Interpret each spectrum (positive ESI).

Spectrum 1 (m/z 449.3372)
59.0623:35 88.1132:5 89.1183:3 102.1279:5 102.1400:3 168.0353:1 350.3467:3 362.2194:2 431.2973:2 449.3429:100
Small ions: 102.1279 C6H16N+, 88.1132 C5H14N+. Elutes at 11.1 min.

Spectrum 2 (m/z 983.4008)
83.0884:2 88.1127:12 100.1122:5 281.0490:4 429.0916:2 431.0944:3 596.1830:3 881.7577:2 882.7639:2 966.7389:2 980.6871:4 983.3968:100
Small ions: 100.1122 C6H14N+, 88.1127 C5H14N+. Elutes at 10.5 min.

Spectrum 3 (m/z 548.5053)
88.1120:5 102.1279:6 107.0491:17[C7H7O+] 149.0590:36[C9H9O2+] 163.1113:6[C11H15O+] 167.0695:21[C9H11O3+] 205.1223:3 219.1724:4[C15H23O+] 419.3524:90[C27H47O3+] 475.4157:96[C31H55O3+] 489.2537:7 531.3519:4 531.4767:15[C35H63O3+] 548.5042:100[precursor]
Likely Irganox 1076, CCCCCCCCCCCCCCCCCCOC(=O)CCc1cc(C(C)(C)C)c(O)c(C(C)(C)C)c1 or a close isomer (C35H62O3, [M+NH4]+). Class: Fatty Acyls. Elutes at 14.1 min.
Possible structures for C35H62O3 [M+NH4]+ (probability): Irganox 1076, CCCCCCCCCCCCCCCCCCOC(=O)CCc1cc(C(C)(C)C)c(O)c(C(C)(C)C)c1, p=0.39 | octadecyl 3-(2,3-ditert-butyl-4-hydroxyphenyl)propanoate, CCCCCCCCCCCCCCCCCCOC(=O)CCc1ccc(O)c(C(C)(C)C)c1C(C)(C)C, p=0.03 | something else, p=0.58

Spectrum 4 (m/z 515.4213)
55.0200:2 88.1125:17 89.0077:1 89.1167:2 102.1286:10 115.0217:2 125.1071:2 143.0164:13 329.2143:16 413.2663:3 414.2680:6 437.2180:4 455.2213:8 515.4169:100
Small ions: 125.1071 C7H13N2+, 102.1286 C6H16N+, 88.1125 C5H14N+. Elutes at 13.6 min.

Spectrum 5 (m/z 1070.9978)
575.5032:9 601.5184:2[C39H69O4+] 603.5328:2[C39H71O4+] 685.6117:1[C45H81O4+] 687.6272:1[C45H83O4+] 769.7057:2[C51H93O4+] 771.7214:4[C51H95O4+] 773.7370:16[C51H97O4+] 797.7382:11[C53H97O4+] 799.7480:1[C53H99O4+] 1053.9778:4[C69H129O6+] 1071.0061:100[precursor]
Best ion formula, uncertain: C69H132NO6+. Elutes at 12.3 min.

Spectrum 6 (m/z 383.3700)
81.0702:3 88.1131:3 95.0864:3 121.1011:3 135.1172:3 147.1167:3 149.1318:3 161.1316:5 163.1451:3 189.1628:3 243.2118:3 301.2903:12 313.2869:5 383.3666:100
Small ions: 147.1167 C11H15+, 135.1172 C10H15+, 121.1011 C9H13+, 95.0864 C7H11+, 88.1131 C5H14N+, 81.0702 C6H9+. Elutes at 11.1 min.

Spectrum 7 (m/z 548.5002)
88.1128:6 102.1281:8 107.0494:16[C7H7O+] 149.0594:42[C9H9O2+] 163.1112:5[C11H15O+] 167.0698:23[C9H11O3+] 219.1743:3 419.3531:85[C27H47O3+] 475.4150:100[C31H55O3+] 489.2521:7 531.4789:14[C35H63O3+] 548.5039:97[precursor]
Likely Irganox 1076, CCCCCCCCCCCCCCCCCCOC(=O)CCc1cc(C(C)(C)C)c(O)c(C(C)(C)C)c1 or a close isomer (C35H62O3, [M+NH4]+). Class: Fatty Acyls. Elutes at 13.4 min.
Possible structures for C35H62O3 [M+NH4]+ (probability): Irganox 1076, CCCCCCCCCCCCCCCCCCOC(=O)CCc1cc(C(C)(C)C)c(O)c(C(C)(C)C)c1, p=0.38 | octadecyl 3-(2,3-ditert-butyl-4-hydroxyphenyl)propanoate, CCCCCCCCCCCCCCCCCCOC(=O)CCc1ccc(O)c(C(C)(C)C)c1C(C)(C)C, p=0.03 | something else, p=0.59

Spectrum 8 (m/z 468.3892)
88.1127:2 89.0599:6 133.0859:11 177.1111:5 283.1751:55[C12H27O7+] 451.3632:19[C24H51O7+] 468.3898:100[precursor]
[M+NH4]+ of C24H50O7; a weak lead is Hexaethylene glycol monododecyl ether, CCCCCCCCCCCCOCCOCCOCCOCCOCCOCCO or something close to it. Class: Organooxygen compounds. Elutes at 14.5 min.
Possible structures for C24H50O7 [M+NH4]+ (probability): Hexaethylene glycol monododecyl ether, CCCCCCCCCCCCOCCOCCOCCOCCOCCOCCO, p=0.27 | CCCCCCCCCCC(C)OCCOCCOCCOCCOCCOCCO (in silico), p=0.04 | CCCCCCCC(CCCC)OCCOCCOCCOCCOCCOCCO, p=0.03 | something else, p=0.66

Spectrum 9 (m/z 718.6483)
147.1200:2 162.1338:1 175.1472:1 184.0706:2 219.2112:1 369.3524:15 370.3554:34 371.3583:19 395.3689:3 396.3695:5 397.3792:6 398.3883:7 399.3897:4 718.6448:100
Composition C49H84NO2+; not identified further. Elutes at 10.6 min.

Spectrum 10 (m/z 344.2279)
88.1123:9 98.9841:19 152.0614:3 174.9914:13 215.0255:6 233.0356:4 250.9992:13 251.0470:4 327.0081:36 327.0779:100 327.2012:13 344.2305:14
Best ion formula, uncertain: C14H34NO8+. This spectrum alone may not be enough to confirm it. Some main peaks are unassigned, so the spectrum may be mixed. Elutes at 13.0 min.

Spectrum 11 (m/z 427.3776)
88.1132:22 102.1272:14 121.0999:6[C9H13+] 139.1111:11[C9H15O+] 185.1173:75[C10H17O3+] 262.9807:18 297.2488:11 315.2540:15[C18H35O4+] 323.0240:9 340.1824:7 340.2076:6 340.2251:7 344.9830:20 427.3746:100[precursor]
Likely formula C26H50O4 ([M+H]+, ion C26H51O4+). Class: Fatty Acyls. Elutes at 15.9 min.
Possible structures for C26H50O4 [M+H]+ (probability): Dioctyl sebacate, CCCCCCCCOC(=O)CCCCCCCCC(=O)OCCCCCCCC, p=0.30 | bis (2ethylhexyl) sebacate, CCCCC(CC)COC(=O)CCCCCCCCC(=O)OCC(CC)CCCC, p=0.13 | bis(6-methylheptyl) decanedioate, CC(C)CCCCCOC(=O)CCCCCCCCC(=O)OCCCCCC(C)C, p=0.03 | something else, p=0.54

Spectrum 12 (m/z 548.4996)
88.1129:6 102.1280:8 107.0494:17[C7H7O+] 149.0588:38[C9H9O2+] 163.1107:5[C11H15O+] 167.0697:22[C9H11O3+] 205.1209:3 219.1737:3 419.3527:86[C27H47O3+] 475.4144:100[C31H55O3+] 489.2518:5 531.4765:15[C35H63O3+] 548.5041:96[precursor]
Likely Irganox 1076, CCCCCCCCCCCCCCCCCCOC(=O)CCc1cc(C(C)(C)C)c(O)c(C(C)(C)C)c1 or a close isomer (C35H62O3, [M+NH4]+). Class: Fatty Acyls. Elutes at 12.4 min.
Possible structures for C35H62O3 [M+NH4]+ (probability): Irganox 1076, CCCCCCCCCCCCCCCCCCOC(=O)CCc1cc(C(C)(C)C)c(O)c(C(C)(C)C)c1, p=0.38 | octadecyl 3-(2,3-ditert-butyl-4-hydroxyphenyl)propanoate, CCCCCCCCCCCCCCCCCCOC(=O)CCc1ccc(O)c(C(C)(C)C)c1C(C)(C)C, p=0.03 | something else, p=0.59

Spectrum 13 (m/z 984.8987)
88.1130:2 100.1114:1 102.1277:10 680.6280:1[C46H82NO2+] 967.7629:1 984.8888:100[precursor]
Best ion formula, uncertain: C63H118NO6+. Class: Glycerolipids. Elutes at 10.5 min.

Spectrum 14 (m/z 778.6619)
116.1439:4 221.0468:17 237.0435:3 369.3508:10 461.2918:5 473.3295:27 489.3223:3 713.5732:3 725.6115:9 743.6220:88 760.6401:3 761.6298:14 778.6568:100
Precursor loses NH3 to 761.6298, H2O + NH3 to 743.6220. Elutes at 12.2 min.

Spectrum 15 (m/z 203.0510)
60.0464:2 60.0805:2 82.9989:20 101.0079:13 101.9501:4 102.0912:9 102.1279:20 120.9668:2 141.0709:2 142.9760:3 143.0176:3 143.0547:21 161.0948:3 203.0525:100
Small ions: 141.0709 C11H9+. Elutes at 11.8 min.

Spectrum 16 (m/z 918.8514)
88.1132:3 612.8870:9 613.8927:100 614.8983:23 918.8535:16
Best ion formula, uncertain: C58H112NO6+. This scan alone may not settle the call. Some main peaks are unassigned, so the spectrum may be mixed. Elutes at 10.4 min.

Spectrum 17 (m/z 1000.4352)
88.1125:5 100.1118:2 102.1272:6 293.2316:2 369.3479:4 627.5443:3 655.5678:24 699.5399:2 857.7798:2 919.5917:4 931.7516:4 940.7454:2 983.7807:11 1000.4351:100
Small ions: 102.1272 C6H16N+, 100.1118 C6H14N+, 88.1125 C5H14N+. Elutes at 10.5 min.

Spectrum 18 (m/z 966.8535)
116.1441:1 311.2423:1 609.4984:1 621.5814:25[C40H77O4+] 623.5025:3[C41H67O4+] 645.5754:1 651.5239:1 679.5665:1 693.5783:1[C46H77O4+] 872.7676:1[C55H102NO6+] 884.7823:8[C60H102NO3+] 906.7470:1 949.8301:4 966.8497:100[precursor]
Best ion formula, uncertain: C62H112NO6+. Elutes at 10.8 min.

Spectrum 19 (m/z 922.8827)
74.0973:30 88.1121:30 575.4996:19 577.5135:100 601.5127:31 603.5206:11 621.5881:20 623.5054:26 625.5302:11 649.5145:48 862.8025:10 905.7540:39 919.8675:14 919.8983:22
Small ions: 88.1121 C5H14N+, 74.0973 C4H12N+. Elutes at 10.8 min.

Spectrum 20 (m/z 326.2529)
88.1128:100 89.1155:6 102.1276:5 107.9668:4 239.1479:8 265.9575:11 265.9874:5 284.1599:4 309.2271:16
Precursor loses NH3 to 309.2271. Small ions: 102.1276 C6H16N+, 88.1128 C5H14N+. Formula candidates: C19H36NOS+ (score 0.15, explains 55%). Elutes at 12.7 min.

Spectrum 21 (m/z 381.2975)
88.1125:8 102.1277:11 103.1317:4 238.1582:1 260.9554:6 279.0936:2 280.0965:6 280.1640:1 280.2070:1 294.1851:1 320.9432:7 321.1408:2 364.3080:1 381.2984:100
Small ions: 102.1277 C6H16N+, 88.1125 C5H14N+. Elutes at 12.5 min.

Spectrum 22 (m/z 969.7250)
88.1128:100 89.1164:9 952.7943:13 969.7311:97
Best ion formula, uncertain: C61H102KO6+. Another ion of the same compound would help confirm this. Elutes at 10.4 min.

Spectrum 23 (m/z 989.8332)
88.1126:16[C5H14N+] 89.1146:4 132.0787:5 575.5082:5 904.7507:19[C62H98NO3+] 907.7405:6 929.7073:21 929.7371:18 929.7731:6[C60H101N2O5+] 930.7147:4 931.7511:10[C59H99N2O6+] 972.7931:7[C63H106NO6+] 972.8727:9 989.8347:100[precursor]
Best ion formula, uncertain: C63H109N2O6+. Another ion of the same compound would help confirm this. Elutes at 10.4 min.

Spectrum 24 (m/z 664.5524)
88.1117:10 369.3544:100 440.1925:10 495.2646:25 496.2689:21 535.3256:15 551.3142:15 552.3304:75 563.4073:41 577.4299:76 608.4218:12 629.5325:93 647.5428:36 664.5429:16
Best ion formula, uncertain: C40H74NO6+. Elutes at 10.8 min.

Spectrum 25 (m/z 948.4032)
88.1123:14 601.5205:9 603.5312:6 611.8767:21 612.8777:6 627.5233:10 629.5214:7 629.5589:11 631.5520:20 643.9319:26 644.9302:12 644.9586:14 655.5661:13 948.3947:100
Small ions: 88.1123 C5H14N+. Elutes at 10.7 min.

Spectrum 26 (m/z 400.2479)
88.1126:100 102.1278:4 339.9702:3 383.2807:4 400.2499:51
Formula candidates: C24H34NO4+ (score 0.63, explains 71%). If right, neutral C24H33NO4, [M+H]+. Under C24H34NO4+: fragment formulas: 102.1278 C6H16N+, 88.1126 C5H14N+. Elutes at 12.6 min.

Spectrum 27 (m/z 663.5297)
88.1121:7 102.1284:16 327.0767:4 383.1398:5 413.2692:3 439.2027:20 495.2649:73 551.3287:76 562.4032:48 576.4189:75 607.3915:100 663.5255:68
Small ions: 102.1284 C6H16N+, 88.1121 C5H14N+. Elutes at 13.9 min.

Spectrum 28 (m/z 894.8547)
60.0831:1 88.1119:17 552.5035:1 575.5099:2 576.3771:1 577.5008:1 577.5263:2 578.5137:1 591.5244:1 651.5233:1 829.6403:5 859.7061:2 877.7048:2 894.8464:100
Best ion formula, uncertain: C56H112NO6+. Elutes at 10.6 min.

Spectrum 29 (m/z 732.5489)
88.1132:2 89.0596:1[C4H9O2+] 133.0850:2[C6H13O3+] 175.0958:1[C8H15O4+] 177.1112:2[C8H17O4+] 184.0729:1 459.2770:1[C20H43O11+] 503.3125:1 547.3340:10[C24H51O13+] 715.5186:2[C36H75O13+] 732.5478:100[precursor]
Likely formula C36H74O13 ([M+NH4]+, ion C36H78NO13+). Class: Organooxygen compounds. Elutes at 14.9 min.
Possible structures for C36H74O13 [M+NH4]+ (probability): CCCCCCCCCCCCOCCOCCOCCOCCOCCOCCOCCOCCOCCOCCOCCOCCO, p=0.18 | CCCCCCCCCCC(C)OCCOCCOCCOCCOCCOCCOCCOCCOCCOCCOCCOCCO (in silico), p=0.04 | something else, p=0.78

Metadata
Sample origin: Rattus norvegicus
Study design: Plasma metabolomics of rats selected for high or low response to training (HRT, LRT) or high or low intrinsic running capacity (HCR, LCR). Aged rats were trained or left untrained, and young, mature and old animals were compared.
Material: plasma
Method: RP LC-QTOF
Title: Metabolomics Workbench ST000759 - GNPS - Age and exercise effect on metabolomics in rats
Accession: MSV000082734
